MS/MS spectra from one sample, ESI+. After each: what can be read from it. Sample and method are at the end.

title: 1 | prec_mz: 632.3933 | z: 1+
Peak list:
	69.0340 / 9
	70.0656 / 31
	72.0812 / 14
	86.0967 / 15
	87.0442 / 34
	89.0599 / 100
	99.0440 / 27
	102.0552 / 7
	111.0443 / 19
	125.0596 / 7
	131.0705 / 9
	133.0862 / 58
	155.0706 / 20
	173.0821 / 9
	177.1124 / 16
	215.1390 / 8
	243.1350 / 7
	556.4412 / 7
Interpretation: By mass alone: 173.0821 C9H9N4+, 155.0706 C8H11O3+, 133.0862 C6H13O3+, 131.0705 C6H11O3+, 125.0596 C7H9O2+, 111.0443 C6H7O2+, 102.0552 C4H8NO2+, 99.0440 C5H7O2+, 89.0599 C4H9O2+, 87.0442 C4H7O2+, 86.0967 C5H12N+, 72.0812 C4H10N+, 70.0656 C4H8N+, 69.0340 C4H5O+. Often a marker: 133.0862 (polyethylene glycol unit), 89.0599 (polyethylene glycol unit), 86.0967 (leucine or isoleucine immonium); isomers are possible. RT = 294 s

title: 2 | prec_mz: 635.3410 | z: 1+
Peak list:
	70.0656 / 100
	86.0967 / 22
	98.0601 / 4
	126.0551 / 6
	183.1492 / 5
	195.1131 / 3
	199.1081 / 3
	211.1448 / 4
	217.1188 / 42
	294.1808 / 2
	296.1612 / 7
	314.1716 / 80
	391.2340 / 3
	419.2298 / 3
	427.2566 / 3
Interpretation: Best ion formula, uncertain: C30H47N6O9+. Estimated probability 0.89. RT = 294 s.
Peaks:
  70.0656 C4H8N+
  86.0967 C5H12N+
  126.0551 C6H8NO2+
  183.1492 C10H19N2O+
  211.1448 C11H19N2O2+
  217.1188 C9H17N2O4+
  296.1612 C14H22N3O4+
  314.1716 C14H24N3O5+

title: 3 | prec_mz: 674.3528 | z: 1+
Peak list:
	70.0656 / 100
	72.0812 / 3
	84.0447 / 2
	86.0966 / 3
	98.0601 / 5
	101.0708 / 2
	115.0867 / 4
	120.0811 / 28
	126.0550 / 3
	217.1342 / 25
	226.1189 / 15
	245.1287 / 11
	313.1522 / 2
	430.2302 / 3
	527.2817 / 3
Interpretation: [M+H]+ of C32H47N7O9; a weak lead is CC(C)C(NC(=O)C(CO)NC(=O)C(CCC(N)=O)NC(=O)C1CCCN1C(=O)C1CCCN1C(=O)C(N)Cc1ccccc1)C(=O)O or something close to it. Estimated probability 0.70. RT = 295 s.
Structure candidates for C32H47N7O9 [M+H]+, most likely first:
  CC(C)C(NC(=O)C(CO)NC(=O)C(CCC(N)=O)NC(=O)C1CCCN1C(=O)C1CCCN1C(=O)C(N)Cc1ccccc1)C(=O)O, p=70%
  other, p=30%
Peaks:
  70.0656 C4H8N+
  98.0601 C5H8NO+
  120.0811 C8H10N+
  217.1342 C13H17N2O+
  226.1189 C10H16N3O3+
  245.1287 C14H17N2O2+

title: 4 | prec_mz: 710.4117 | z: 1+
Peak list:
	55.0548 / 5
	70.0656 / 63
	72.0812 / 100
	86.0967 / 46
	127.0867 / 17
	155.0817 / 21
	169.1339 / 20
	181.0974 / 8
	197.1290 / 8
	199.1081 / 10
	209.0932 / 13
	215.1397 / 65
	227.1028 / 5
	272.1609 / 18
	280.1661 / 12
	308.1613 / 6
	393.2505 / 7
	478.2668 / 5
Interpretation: Likely CC(C)CC(NC(=O)C(NC(=O)C1CCCN1C(=O)C(N)CCC(=O)O)C(C)C)C(=O)NCC(=O)N1CCCC1C(=O)NC(C(=O)O)C(C)C or a close isomer (C33H55N7O10, [M+H]+). Estimated probability 0.74. RT = 295 s.
Structure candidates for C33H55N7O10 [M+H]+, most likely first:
  CC(C)CC(NC(=O)C(NC(=O)C1CCCN1C(=O)C(N)CCC(=O)O)C(C)C)C(=O)NCC(=O)N1CCCC1C(=O)NC(C(=O)O)C(C)C, p=74%
  other, p=26%
Peaks:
  55.0548 C4H7+
  70.0656 C4H8N+
  72.0812 C4H10N+
  86.0967 C5H12N+
  127.0867 C6H11N2O+
  155.0817 C7H11N2O2+
  169.1339 C9H17N2O+
  181.0974 C9H13N2O2+
  197.1290 C10H17N2O2+
  199.1081 C9H15N2O3+
  209.0932 C10H13N2O3+
  215.1397 C10H19N2O3+
  227.1028 C10H15N2O4+
  272.1609 C12H22N3O4+
  280.1661 C14H22N3O3+
  308.1613 C15H22N3O4+
  393.2505 C20H33N4O4+

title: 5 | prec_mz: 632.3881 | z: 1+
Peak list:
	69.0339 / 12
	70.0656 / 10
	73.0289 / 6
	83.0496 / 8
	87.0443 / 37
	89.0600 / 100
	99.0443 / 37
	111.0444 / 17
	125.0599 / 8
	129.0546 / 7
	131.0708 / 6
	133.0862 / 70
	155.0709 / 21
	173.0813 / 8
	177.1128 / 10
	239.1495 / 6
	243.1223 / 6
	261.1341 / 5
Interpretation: Best ion formula, uncertain: C28H58NO14+. Estimated probability 0.59. RT = 295 s.
Peaks:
  69.0339 C4H5O+
  73.0289 C3H5O2+
  83.0496 C5H7O+
  87.0443 C4H7O2+
  89.0600 C4H9O2+
  99.0443 C5H7O2+
  111.0444 C6H7O2+
  125.0599 C7H9O2+
  129.0546 C6H9O3+
  131.0708 C6H11O3+
  133.0862 C6H13O3+
  155.0709 C8H11O3+
  173.0813 C8H13O4+
  177.1128 C8H17O4+
  239.1495 C10H23O6+
  243.1223 C12H19O5+
  261.1341 C12H21O6+

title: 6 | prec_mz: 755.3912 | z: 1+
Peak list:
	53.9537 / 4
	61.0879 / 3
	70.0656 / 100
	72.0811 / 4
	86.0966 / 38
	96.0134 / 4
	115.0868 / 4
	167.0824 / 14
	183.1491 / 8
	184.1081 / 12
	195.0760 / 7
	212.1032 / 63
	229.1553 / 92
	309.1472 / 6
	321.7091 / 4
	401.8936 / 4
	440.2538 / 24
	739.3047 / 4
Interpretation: By mass alone: 86.0966 C5H12N+, 70.0656 C4H8N+. Often a marker: 86.0966 (leucine or isoleucine immonium), 70.0656 (proline immonium); isomers are possible. RT = 297 s

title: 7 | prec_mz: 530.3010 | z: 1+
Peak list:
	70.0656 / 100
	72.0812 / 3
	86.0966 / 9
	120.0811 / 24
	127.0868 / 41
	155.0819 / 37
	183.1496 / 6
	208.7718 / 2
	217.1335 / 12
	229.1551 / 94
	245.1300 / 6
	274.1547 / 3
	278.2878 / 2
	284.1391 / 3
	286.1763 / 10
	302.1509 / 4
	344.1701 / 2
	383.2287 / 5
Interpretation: [M+H]+ of C27H39N5O6; a weak lead is CCC(C)C(NC(=O)C1CCCN1C(=O)CNC(=O)C1CCCN1C(=O)C(N)Cc1ccccc1)C(=O)O or something close to it. Class: Polypeptides. Estimated probability 0.53. RT = 298 s.
Structure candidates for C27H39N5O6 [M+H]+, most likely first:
  CCC(C)C(NC(=O)C1CCCN1C(=O)CNC(=O)C1CCCN1C(=O)C(N)Cc1ccccc1)C(=O)O, p=40%
  CC(C)CC(NC(=O)C1CCCN1C(=O)CNC(=O)C1CCCN1C(=O)C(N)Cc1ccccc1)C(=O)O (in silico), p=4%
  other, p=56%
Peaks:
  70.0656 C4H8N+
  86.0966 C5H12N+
  120.0811 C8H10N+
  127.0868 C6H11N2O+
  155.0819 C7H11N2O2+
  183.1496 C10H19N2O+
  217.1335 C13H17N2O+
  229.1551 C11H21N2O3+
  286.1763 C13H24N3O4+
  302.1509 C16H20N3O3+
  383.2287 C18H31N4O5+

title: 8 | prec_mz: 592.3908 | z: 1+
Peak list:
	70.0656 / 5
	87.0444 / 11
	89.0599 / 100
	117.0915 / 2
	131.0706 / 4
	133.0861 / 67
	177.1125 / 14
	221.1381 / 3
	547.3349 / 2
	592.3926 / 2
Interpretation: Ion C26H58NO13+, likely [M+NH4]+ of C26H54O13; structure open. Estimated probability 0.77. RT = 299 s.
Structure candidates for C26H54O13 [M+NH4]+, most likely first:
  CCOCCOCCOCCOCCOCCOCCOCCOCCOCCOCCOCCOCCO, p=43%
  OCCOCCOCCOCCOCCOCCCCOCCOCCOCCOCCOCCOCCO, p=5%
  other, p=52%
Peaks:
  87.0444 C4H7O2+
  89.0599 C4H9O2+
  131.0706 C6H11O3+
  133.0861 C6H13O3+
  177.1125 C8H17O4+
  592.3926 C26H58NO13+ precursor

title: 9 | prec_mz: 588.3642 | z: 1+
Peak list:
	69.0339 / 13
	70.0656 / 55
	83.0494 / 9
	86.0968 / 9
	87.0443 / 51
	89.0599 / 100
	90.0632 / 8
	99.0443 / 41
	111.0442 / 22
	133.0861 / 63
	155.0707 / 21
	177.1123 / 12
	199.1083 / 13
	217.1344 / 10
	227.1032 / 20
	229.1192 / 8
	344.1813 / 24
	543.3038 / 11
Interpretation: By mass alone: 155.0707 C8H11O3+, 133.0861 C6H13O3+, 111.0442 C6H7O2+, 99.0443 C5H7O2+, 89.0599 C4H9O2+, 87.0443 C4H7O2+, 86.0968 C5H12N+, 83.0494 C5H7O+, 70.0656 C4H8N+, 69.0339 C4H5O+. Often a marker: 133.0861 (polyethylene glycol unit), 89.0599 (polyethylene glycol unit), 70.0656 (proline immonium); isomers are possible. RT = 299 s

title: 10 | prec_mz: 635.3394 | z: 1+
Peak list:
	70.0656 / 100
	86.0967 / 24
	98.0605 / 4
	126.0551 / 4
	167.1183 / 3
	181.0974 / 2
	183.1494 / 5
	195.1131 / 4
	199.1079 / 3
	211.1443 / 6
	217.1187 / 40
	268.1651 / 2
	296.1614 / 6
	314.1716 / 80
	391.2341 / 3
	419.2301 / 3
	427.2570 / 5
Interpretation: Ion C30H47N6O9+, likely [M+H]+ of C30H46N6O9; structure open. Estimated probability 0.79. RT = 300 s.
Structure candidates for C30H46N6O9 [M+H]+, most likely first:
  CC(C)CC(NC(=O)C1CCCN1C(=O)C1CCC(=O)N1)C(=O)N1CCCC1C(=O)N1CCCC1C(=O)NC(C(=O)O)C(C)O (in silico), p=12%
  other, p=88%
Peaks:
  70.0656 C4H8N+
  86.0967 C5H12N+
  98.0605 C5H8NO+
  126.0551 C6H8NO2+
  183.1494 C10H19N2O+
  211.1443 C11H19N2O2+
  217.1187 C9H17N2O4+
  296.1614 C14H22N3O4+
  314.1716 C14H24N3O5+

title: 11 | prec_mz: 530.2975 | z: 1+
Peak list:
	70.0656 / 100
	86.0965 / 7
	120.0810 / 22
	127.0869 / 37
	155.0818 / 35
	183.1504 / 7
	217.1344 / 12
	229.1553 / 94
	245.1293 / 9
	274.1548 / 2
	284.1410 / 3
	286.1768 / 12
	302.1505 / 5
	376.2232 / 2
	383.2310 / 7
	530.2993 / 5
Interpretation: [M+H]+ of C27H39N5O6; a weak lead is CCC(C)C(NC(=O)C1CCCN1C(=O)CNC(=O)C1CCCN1C(=O)C(N)Cc1ccccc1)C(=O)O or something close to it. Estimated probability 0.53. RT = 300 s.
Structure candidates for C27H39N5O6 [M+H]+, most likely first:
  CCC(C)C(NC(=O)C1CCCN1C(=O)CNC(=O)C1CCCN1C(=O)C(N)Cc1ccccc1)C(=O)O, p=40%
  CC(C)CC(NC(=O)C1CCCN1C(=O)CNC(=O)C1CCCN1C(=O)C(N)Cc1ccccc1)C(=O)O (in silico), p=4%
  other, p=56%
Peaks:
  70.0656 C4H8N+
  86.0965 C5H12N+
  120.0810 C8H10N+
  127.0869 C6H11N2O+
  155.0818 C7H11N2O2+
  183.1504 C10H19N2O+
  217.1344 C13H17N2O+
  229.1553 C11H21N2O3+
  245.1293 C14H17N2O2+
  286.1768 C13H24N3O4+
  302.1505 C16H20N3O3+
  530.2993 C27H40N5O6+ precursor

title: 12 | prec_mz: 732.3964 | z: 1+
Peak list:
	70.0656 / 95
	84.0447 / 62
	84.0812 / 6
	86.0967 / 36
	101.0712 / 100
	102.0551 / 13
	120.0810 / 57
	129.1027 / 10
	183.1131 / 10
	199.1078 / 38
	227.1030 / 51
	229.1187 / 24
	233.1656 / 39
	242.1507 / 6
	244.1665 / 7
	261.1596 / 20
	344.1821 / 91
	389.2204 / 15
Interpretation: Composition C35H54N7O10+; not identified further. Class: Carboxylic acids and derivatives. A better scan would help confirm this. Estimated probability 0.92. RT = 301 s.
Peaks:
  70.0656 C4H8N+
  84.0447 C4H6NO+
  84.0812 C5H10N+
  86.0967 C5H12N+
  101.0712 C4H9N2O+
  102.0551 C4H8NO2+
  120.0810 C8H10N+
  129.1027 C6H13N2O+
  183.1131 C9H15N2O2+
  199.1078 C9H15N2O3+
  227.1030 C10H15N2O4+
  229.1187 C10H17N2O4+
  233.1656 C14H21N2O+
  242.1507 C11H20N3O3+
  244.1665 C11H22N3O3+
  261.1596 C15H21N2O2+
  344.1821 C15H26N3O6+
  389.2204 C22H31NO5+•

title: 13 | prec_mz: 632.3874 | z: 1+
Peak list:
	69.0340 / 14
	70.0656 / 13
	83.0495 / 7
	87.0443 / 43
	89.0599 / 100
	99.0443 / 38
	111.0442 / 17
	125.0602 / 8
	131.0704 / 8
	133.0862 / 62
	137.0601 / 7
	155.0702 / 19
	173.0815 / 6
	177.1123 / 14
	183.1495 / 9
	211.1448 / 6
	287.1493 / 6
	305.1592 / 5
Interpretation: Best ion formula, uncertain: C28H58NO14+. Estimated probability 0.59. RT = 301 s.
Peaks:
  69.0340 C4H5O+
  83.0495 C5H7O+
  87.0443 C4H7O2+
  89.0599 C4H9O2+
  99.0443 C5H7O2+
  111.0442 C6H7O2+
  125.0602 C7H9O2+
  131.0704 C6H11O3+
  133.0862 C6H13O3+
  137.0601 C8H9O2+
  155.0702 C8H11O3+
  173.0815 C8H13O4+
  177.1123 C8H17O4+
  287.1493 C14H23O6+
  305.1592 C14H25O7+

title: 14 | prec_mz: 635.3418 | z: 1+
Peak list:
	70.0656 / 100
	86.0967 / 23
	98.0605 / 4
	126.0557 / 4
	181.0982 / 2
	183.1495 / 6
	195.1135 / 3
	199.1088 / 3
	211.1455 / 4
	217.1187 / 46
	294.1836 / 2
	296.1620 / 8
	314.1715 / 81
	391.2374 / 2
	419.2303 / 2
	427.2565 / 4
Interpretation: Ion C30H47N6O9+, likely [M+H]+ of C30H46N6O9; structure open. Estimated probability 0.79. RT = 301 s.
Structure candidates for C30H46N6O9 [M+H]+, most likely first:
  CC(C)CC(NC(=O)C1CCCN1C(=O)C1CCC(=O)N1)C(=O)N1CCCC1C(=O)N1CCCC1C(=O)NC(C(=O)O)C(C)O (in silico), p=12%
  other, p=88%
Peaks:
  70.0656 C4H8N+
  86.0967 C5H12N+
  98.0605 C5H8NO+
  183.1495 C10H19N2O+
  217.1187 C9H17N2O4+
  314.1715 C14H24N3O5+
  427.2565 C20H35N4O6+

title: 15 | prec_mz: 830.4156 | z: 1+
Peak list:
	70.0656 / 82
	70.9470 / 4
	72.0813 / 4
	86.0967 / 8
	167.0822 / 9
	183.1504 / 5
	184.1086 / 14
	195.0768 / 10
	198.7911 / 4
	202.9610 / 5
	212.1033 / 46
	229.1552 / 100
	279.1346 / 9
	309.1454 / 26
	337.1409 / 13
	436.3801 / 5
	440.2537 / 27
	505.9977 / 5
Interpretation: By mass alone: 167.0822 C8H11N2O2+, 86.0967 C5H12N+, 70.0656 C4H8N+. Often a marker: 70.0656 (proline immonium); isomers are possible. RT = 301 s

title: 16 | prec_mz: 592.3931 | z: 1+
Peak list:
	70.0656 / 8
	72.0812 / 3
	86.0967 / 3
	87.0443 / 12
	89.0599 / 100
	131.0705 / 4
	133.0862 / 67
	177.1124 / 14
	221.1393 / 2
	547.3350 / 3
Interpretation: Ion C26H58NO13+, likely [M+NH4]+ of C26H54O13; structure open. Estimated probability 0.82. RT = 302 s.
Structure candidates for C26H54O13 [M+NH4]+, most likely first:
  CCOCCOCCOCCOCCOCCOCCOCCOCCOCCOCCOCCOCCO, p=16%
  OCCOCCOCCOCCOCCOCCCCOCCOCCOCCOCCOCCOCCO, p=9%
  other, p=75%
Peaks:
  87.0443 C4H7O2+
  89.0599 C4H9O2+
  133.0862 C6H13O3+
  177.1124 C8H17O4+

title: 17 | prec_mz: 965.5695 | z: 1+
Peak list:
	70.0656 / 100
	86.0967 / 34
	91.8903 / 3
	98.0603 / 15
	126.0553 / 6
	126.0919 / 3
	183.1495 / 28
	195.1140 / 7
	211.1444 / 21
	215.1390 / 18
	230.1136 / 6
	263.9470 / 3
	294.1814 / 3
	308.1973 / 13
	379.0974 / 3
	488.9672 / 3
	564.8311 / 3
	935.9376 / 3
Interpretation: Best ion formula, uncertain: C45H77N10O13+. Estimated probability 0.61. RT = 303 s.
Structure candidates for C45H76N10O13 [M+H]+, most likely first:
  CCC(C)C(N)C(=O)N1CCCC1C(=O)N1CCCC1C(=O)NC(CC(C)C)C(=O)NC(C(=O)NC(CCC(N)=O)C(=O)NC(C(=O)N1CCCC1C(=O)NC(C(=O)O)C(C)C)C(C)O)C(C)O, p=12%
  other, p=88%
Peaks:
  70.0656 C4H8N+
  86.0967 C5H12N+
  98.0603 C5H8NO+
  126.0553 C6H8NO2+
  183.1495 C10H19N2O+
  195.1140 C10H15N2O2+
  211.1444 C11H19N2O2+
  215.1390 C10H19N2O3+
  230.1136 C9H16N3O4+
  308.1973 C16H26N3O3+

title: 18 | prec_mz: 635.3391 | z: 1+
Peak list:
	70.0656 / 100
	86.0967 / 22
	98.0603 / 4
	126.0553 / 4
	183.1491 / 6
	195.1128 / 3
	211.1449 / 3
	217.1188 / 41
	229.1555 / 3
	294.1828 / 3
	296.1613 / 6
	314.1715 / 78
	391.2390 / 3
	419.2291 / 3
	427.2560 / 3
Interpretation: Ion C30H47N6O9+, likely [M+H]+ of C30H46N6O9; structure open. Estimated probability 0.79. RT = 303 s.
Structure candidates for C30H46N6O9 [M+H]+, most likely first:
  CC(C)CC(NC(=O)C1CCCN1C(=O)C1CCC(=O)N1)C(=O)N1CCCC1C(=O)N1CCCC1C(=O)NC(C(=O)O)C(C)O (in silico), p=12%
  other, p=88%
Peaks:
  70.0656 C4H8N+
  86.0967 C5H12N+
  98.0603 C5H8NO+
  183.1491 C10H19N2O+
  217.1188 C9H17N2O4+
  296.1613 C14H22N3O4+
  314.1715 C14H24N3O5+

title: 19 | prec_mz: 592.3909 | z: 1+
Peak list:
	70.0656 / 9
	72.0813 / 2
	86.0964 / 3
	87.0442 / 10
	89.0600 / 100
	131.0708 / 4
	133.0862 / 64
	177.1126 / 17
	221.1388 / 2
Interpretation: Ion C26H58NO13+, likely [M+NH4]+ of C26H54O13; structure open. Estimated probability 0.82. RT = 304 s.
Structure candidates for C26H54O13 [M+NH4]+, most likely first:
  CCOCCOCCOCCOCCOCCOCCOCCOCCOCCOCCOCCOCCO, p=16%
  OCCOCCOCCOCCOCCOCCCCOCCOCCOCCOCCOCCOCCO, p=9%
  other, p=75%
Peaks:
  87.0442 C4H7O2+
  89.0600 C4H9O2+
  133.0862 C6H13O3+
  177.1126 C8H17O4+

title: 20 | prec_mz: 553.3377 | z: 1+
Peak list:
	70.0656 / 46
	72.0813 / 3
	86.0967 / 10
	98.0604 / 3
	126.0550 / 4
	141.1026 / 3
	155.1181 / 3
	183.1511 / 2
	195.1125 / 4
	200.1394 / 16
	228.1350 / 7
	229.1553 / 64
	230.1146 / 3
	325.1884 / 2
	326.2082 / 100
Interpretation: Best ion formula, uncertain: C26H45N6O7+. A better scan would help confirm this. Estimated probability 0.65. RT = 306 s.
Structure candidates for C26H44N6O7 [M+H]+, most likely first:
  CCC(C)C(NC(=O)C(N)CC(N)=O)C(=O)N1CCCC1C(=O)N1CCCC1C(=O)NC(CC(C)C)C(=O)O, p=19%
  CCC(C)C(NC(=O)C1CCCN1C(=O)C1CCCN1C(=O)C(NC(=O)C(N)CC(N)=O)C(C)CC)C(=O)O (in silico), p=5%
  other, p=76%
Peaks:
  70.0656 C4H8N+
  86.0967 C5H12N+
  126.0550 C6H8NO2+
  200.1394 C9H18N3O2+
  228.1350 C10H18N3O3+
  229.1553 C11H21N2O3+
  326.2082 C16H28N3O4+

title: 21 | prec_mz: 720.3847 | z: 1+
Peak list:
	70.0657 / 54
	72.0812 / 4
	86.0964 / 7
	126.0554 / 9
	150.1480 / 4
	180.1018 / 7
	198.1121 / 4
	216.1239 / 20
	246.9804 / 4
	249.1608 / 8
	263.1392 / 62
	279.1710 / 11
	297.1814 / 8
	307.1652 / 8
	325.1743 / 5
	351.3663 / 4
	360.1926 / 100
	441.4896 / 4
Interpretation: By mass alone: 126.0554 C6H8NO2+, 86.0964 C5H12N+, 70.0657 C4H8N+. Often a marker: 70.0657 (proline immonium); isomers are possible. RT = 306 s

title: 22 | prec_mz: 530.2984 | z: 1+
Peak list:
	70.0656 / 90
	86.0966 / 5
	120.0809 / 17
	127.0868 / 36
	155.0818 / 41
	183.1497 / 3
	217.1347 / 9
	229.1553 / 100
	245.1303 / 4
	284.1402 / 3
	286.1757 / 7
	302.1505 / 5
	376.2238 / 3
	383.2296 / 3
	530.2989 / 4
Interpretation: [M+H]+ of C27H39N5O6; a weak lead is CCC(C)C(NC(=O)C1CCCN1C(=O)CNC(=O)C1CCCN1C(=O)C(N)Cc1ccccc1)C(=O)O or something close to it. Estimated probability 0.53. RT = 307 s.
Structure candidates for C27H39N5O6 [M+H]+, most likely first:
  CCC(C)C(NC(=O)C1CCCN1C(=O)CNC(=O)C1CCCN1C(=O)C(N)Cc1ccccc1)C(=O)O, p=40%
  CC(C)CC(NC(=O)C1CCCN1C(=O)CNC(=O)C1CCCN1C(=O)C(N)Cc1ccccc1)C(=O)O (in silico), p=4%
  other, p=56%
Peaks:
  70.0656 C4H8N+
  86.0966 C5H12N+
  120.0809 C8H10N+
  127.0868 C6H11N2O+
  155.0818 C7H11N2O2+
  217.1347 C13H17N2O+
  229.1553 C11H21N2O3+
  286.1757 C13H24N3O4+
  302.1505 C16H20N3O3+
  530.2989 C27H40N5O6+ precursor

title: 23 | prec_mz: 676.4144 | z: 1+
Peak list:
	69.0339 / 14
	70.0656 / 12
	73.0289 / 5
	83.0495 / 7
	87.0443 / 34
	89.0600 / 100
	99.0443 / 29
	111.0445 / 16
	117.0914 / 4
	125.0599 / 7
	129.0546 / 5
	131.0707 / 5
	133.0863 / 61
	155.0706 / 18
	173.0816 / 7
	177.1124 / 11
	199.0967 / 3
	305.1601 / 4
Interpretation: Best ion formula, uncertain: C30H62NO15+. Estimated probability 0.59. RT = 308 s.
Structure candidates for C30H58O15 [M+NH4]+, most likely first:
  CCOCCOCCOCCOCCOCCOC1COC2C(OCCOCCOCCOCCOCCOCCO)COC12 (in silico), p=12%
  other, p=88%
Peaks:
  69.0339 C4H5O+
  73.0289 C3H5O2+
  83.0495 C5H7O+
  87.0443 C4H7O2+
  89.0600 C4H9O2+
  99.0443 C5H7O2+
  111.0445 C6H7O2+
  125.0599 C7H9O2+
  129.0546 C6H9O3+
  131.0707 C6H11O3+
  133.0863 C6H13O3+
  155.0706 C8H11O3+
  173.0816 C8H13O4+
  177.1124 C8H17O4+

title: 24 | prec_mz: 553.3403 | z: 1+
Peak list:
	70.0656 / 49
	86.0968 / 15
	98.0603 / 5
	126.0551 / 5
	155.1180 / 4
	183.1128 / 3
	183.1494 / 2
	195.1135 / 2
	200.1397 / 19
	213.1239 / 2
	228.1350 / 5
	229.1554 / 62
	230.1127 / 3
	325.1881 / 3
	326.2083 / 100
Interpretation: By mass alone: 98.0603 C5H8NO+, 86.0968 C5H12N+, 70.0656 C4H8N+. Often a marker: 70.0656 (proline immonium); isomers are possible. RT = 309 s

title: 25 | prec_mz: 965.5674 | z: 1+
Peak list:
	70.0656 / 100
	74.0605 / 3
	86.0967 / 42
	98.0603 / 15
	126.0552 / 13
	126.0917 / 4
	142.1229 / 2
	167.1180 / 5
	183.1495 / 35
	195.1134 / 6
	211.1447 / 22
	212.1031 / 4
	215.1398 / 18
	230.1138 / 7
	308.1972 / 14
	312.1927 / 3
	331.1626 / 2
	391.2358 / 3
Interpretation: Best ion formula, uncertain: C45H77N10O13+. Estimated probability 0.61. RT = 310 s.
Structure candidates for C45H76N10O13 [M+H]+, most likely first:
  CCC(C)C(N)C(=O)N1CCCC1C(=O)N1CCCC1C(=O)NC(CC(C)C)C(=O)NC(C(=O)NC(CCC(N)=O)C(=O)NC(C(=O)N1CCCC1C(=O)NC(C(=O)O)C(C)C)C(C)O)C(C)O, p=12%
  other, p=88%
Peaks:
  70.0656 C4H8N+
  86.0967 C5H12N+
  98.0603 C5H8NO+
  126.0552 C6H8NO2+
  126.0917 C7H12NO+
  167.1180 C9H15N2O+
  183.1495 C10H19N2O+
  195.1134 C10H15N2O2+
  211.1447 C11H19N2O2+
  215.1398 C10H19N2O3+
  230.1138 C9H16N3O4+
  308.1972 C16H26N3O3+

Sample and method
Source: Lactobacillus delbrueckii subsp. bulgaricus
MS platform: Q Exactive
Run details: medium: diluted BHI (5x) with added chemical compounds; extract: methanol-water (1:1); setting: anaerobic culture; method: C18 reverse phase, positive mode, Q Exactive; time: 48 h
Data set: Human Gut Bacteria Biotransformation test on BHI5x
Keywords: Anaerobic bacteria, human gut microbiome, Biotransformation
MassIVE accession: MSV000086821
